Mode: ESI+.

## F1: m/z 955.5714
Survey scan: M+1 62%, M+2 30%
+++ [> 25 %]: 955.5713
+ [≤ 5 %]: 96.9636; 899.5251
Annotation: Best ion formula, uncertain: C56H84KO10+. This ion alone may not settle the call. Retention time: 366 s. Collision energy 27.5.

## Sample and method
Organism or sample type: Homo sapiens
MS platform: Thermo Q Exactive Orbitrap
Extract: acetonitrile phase (polar lipids)
Clinical group: healthy
Material: adipose tissue
Sample metadata: extraction phase: ACN; chromatography: Reversed phase; Thermo Accucore C18 (150 x 2.1mm,2.6um); sample source: Gluteal WAT
Project: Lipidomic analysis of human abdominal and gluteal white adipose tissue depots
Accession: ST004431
